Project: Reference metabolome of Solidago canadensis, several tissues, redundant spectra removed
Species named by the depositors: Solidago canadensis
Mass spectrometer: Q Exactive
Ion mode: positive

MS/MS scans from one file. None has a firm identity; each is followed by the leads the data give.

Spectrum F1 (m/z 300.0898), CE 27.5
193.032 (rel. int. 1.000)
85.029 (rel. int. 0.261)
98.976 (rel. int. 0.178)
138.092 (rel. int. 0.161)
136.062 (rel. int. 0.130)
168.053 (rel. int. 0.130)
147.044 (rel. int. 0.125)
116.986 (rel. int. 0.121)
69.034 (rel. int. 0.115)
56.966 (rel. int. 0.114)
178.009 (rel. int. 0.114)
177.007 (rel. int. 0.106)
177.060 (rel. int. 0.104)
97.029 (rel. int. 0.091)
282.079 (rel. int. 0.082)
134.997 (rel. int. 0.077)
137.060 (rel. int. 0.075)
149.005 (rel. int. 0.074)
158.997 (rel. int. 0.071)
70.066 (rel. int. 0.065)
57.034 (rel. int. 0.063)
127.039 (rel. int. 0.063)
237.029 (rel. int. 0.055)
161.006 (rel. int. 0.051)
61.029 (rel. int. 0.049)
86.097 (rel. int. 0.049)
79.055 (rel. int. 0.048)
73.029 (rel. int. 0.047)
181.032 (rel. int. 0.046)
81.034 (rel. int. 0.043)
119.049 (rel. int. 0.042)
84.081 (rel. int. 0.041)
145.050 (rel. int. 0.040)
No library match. No confident formula. By mass alone: 138.092 C8H12NO+, 136.062 C5H6N5+, 127.039 C6H7O3+, 97.029 C5H5O2+, 85.029 C4H5O2+.

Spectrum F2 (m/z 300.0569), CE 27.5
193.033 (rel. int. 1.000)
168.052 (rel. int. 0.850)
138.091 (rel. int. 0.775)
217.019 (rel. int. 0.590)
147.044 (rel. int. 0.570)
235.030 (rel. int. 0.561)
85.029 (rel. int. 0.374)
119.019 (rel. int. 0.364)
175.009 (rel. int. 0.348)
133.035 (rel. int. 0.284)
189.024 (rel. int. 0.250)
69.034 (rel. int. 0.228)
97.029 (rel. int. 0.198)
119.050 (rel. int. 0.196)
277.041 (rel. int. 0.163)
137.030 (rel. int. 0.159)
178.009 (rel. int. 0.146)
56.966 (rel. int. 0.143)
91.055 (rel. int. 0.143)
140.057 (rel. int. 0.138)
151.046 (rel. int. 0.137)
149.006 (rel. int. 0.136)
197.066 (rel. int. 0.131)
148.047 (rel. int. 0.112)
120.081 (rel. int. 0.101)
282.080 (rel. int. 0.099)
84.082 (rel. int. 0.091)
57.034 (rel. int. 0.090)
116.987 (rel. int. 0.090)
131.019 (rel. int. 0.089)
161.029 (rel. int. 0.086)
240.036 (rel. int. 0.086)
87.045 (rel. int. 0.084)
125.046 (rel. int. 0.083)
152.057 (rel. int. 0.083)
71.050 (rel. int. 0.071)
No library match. No confident formula. By mass alone: 97.029 C5H5O2+, 91.055 C7H7+, 87.045 C4H7O2+, 85.029 C4H5O2+, 84.082 C5H10N+.

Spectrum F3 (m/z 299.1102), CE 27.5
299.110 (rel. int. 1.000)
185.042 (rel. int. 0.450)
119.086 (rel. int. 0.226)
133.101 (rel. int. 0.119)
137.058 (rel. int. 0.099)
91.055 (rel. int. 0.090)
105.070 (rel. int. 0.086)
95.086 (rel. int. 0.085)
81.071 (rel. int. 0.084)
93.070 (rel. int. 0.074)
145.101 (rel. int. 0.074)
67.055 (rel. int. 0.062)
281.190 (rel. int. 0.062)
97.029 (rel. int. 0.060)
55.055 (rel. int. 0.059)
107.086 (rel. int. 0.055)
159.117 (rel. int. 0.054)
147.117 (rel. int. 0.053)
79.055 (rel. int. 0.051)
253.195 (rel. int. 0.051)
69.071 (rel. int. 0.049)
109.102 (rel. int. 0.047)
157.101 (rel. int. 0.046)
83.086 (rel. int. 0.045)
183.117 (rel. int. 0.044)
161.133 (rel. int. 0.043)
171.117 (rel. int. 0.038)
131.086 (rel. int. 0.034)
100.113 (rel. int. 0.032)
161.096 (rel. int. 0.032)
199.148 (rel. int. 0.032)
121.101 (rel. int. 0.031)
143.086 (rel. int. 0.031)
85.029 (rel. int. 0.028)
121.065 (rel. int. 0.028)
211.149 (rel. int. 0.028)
Tentative composition C12H20NaO7+. The call may need more than this one scan.
Annotated peaks: 55.055 C4H7+; 67.055 C5H7+; 69.071 C5H9+; 79.055 C6H7+; 81.071 C6H9+; 83.086 C6H11+; 85.029 C4H5O2+; 91.055 C7H7+; 93.070 C7H9+; 95.086 C7H11+; 97.029 C5H5O2+; 105.070 C8H9+ (loss of C4H11NaO7); 107.086 C8H11+ (loss of C4H9NaO7); 109.102 C8H13+ (loss of C4H7NaO7); 119.086 C9H11+ (loss of C3H9NaO7); 121.065 C8H9O+ (loss of C4H11NaO6); 121.101 C9H13+ (loss of C3H7NaO7); 131.086 C10H11+ (loss of C2H9NaO7); 133.101 C10H13+ (loss of C2H7NaO7); 137.058 C6H10NaO2+ (loss of C6H10O5); 143.086 C11H11+ (loss of CH9NaO7); 145.101 C11H13+ (loss of CH7NaO7); 147.117 C11H15+ (loss of CH5NaO7); 157.101 C12H13+ (loss of H7NaO7); 161.096 C11H13O+ (loss of CH7NaO6); 185.042 C6H10NaO5+ (loss of C6H10O2); 299.110 C12H20NaO7+ (precursor)
Possible structures for C12H20O7 [M+Na]+ (probability): 3R-[3R-(3R-Hydroxybutyryloxy)-butyryloxy)buteric acid, CC(O)CC(=O)OC(C)CC(=O)OC(C)CC(=O)O 0.35; other 0.65
